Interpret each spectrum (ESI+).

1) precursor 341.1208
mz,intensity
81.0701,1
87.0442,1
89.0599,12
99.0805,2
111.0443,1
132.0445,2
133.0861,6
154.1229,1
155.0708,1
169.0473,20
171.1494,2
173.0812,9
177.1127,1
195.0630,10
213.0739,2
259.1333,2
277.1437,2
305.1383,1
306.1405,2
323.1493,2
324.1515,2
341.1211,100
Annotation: Assigned ions: 195.0630 C8H12NaO4+, 173.0812 C8H13O4+, 169.0473 C6H10NaO4+, 89.0599 C4H9O2+. [M+Na]+ of C14H22O8; a weak lead is 6-[2-(5-carboxypentanoyloxy)ethoxy]-6-oxohexanoic acid, O=C(O)CCCCC(=O)OCCOC(=O)CCCCC(=O)O or something close to it. Estimated probability 0.51. It comes off at 336 s.
Candidates for C14H22O8 [M+Na]+, with the chance of each: 6-[2-(5-carboxypentanoyloxy)ethoxy]-6-oxohexanoic acid, O=C(O)CCCCC(=O)OCCOC(=O)CCCCC(=O)O: 0.27 | something else: 0.73

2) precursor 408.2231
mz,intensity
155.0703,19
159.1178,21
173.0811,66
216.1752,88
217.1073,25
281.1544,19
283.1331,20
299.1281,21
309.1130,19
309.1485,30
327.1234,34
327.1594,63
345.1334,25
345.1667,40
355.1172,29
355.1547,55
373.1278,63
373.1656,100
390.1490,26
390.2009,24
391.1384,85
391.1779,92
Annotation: Low-mass fragments fit 173.0811 C8H13O4+, 155.0703 C8H11O3+. It comes off at 341 s.

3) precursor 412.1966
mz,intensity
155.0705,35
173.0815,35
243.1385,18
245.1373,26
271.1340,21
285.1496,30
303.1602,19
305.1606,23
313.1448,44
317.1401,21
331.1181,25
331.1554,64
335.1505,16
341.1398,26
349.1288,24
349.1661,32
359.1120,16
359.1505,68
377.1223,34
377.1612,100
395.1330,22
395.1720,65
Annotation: Main product ions: 173.0815 C8H13O4+, 155.0705 C8H11O3+. C20H30NO8+; most likely C20H26O8 as [M+NH4]+. No structure assigned. It comes off at 318 s.

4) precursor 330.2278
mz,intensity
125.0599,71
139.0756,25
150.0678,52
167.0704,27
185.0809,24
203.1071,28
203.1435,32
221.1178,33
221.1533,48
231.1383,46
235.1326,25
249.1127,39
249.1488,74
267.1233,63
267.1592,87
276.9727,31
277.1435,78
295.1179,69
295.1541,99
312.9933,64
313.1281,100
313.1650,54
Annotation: Peaks explained: 267.1592 C15H23O4+, 249.1488 C15H21O3+, 125.0599 C7H9O2+. C17H32NO5+; most likely C17H28O5 as [M+NH4]+. No structure assigned. It comes off at 350 s.

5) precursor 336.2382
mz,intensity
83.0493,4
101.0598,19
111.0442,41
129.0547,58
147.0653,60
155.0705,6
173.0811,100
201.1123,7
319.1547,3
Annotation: Main product ions: 173.0811 C8H13O4+, 155.0705 C8H11O3+, 147.0653 C6H11O4+, 129.0547 C6H9O3+, 111.0442 C6H7O2+, 101.0598 C5H9O2+. C16H34NO6+; most likely C16H30O6 as [M+NH4]+. No structure assigned. Estimated probability 0.88. It comes off at 329 s.

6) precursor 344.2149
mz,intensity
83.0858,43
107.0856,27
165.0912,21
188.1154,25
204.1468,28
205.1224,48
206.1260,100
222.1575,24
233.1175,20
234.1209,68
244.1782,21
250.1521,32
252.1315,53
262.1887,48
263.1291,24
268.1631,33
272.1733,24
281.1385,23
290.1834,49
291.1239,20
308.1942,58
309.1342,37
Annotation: Ion formula probably C18H31O6+. What was isolated is the M+1 isotope of that ion. It comes off at 345 s.

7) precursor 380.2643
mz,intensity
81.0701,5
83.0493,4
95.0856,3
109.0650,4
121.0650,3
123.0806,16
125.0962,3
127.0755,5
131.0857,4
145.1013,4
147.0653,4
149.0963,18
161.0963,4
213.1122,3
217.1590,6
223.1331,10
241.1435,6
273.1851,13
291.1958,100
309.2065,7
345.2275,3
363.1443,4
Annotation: Fragment formulas: 291.1958 C18H27O3+, 149.0963 C10H13O+, 123.0806 C8H11O+. C18H38NO7+; most likely C18H34O7 as [M+NH4]+. No structure assigned. Estimated probability 0.89. It comes off at 333 s.

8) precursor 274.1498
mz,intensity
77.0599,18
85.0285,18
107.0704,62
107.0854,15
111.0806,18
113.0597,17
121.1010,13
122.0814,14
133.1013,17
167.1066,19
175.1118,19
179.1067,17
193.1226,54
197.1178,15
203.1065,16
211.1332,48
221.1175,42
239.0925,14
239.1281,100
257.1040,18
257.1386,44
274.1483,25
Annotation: Low-mass fragments fit 122.0814 C4H12NO3+, 107.0704 C4H11O3+, 77.0599 C3H9O2+. It comes off at 310 s.

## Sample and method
Source given for the study: environmental samples
Mass spectrometer: Q Exactive
Study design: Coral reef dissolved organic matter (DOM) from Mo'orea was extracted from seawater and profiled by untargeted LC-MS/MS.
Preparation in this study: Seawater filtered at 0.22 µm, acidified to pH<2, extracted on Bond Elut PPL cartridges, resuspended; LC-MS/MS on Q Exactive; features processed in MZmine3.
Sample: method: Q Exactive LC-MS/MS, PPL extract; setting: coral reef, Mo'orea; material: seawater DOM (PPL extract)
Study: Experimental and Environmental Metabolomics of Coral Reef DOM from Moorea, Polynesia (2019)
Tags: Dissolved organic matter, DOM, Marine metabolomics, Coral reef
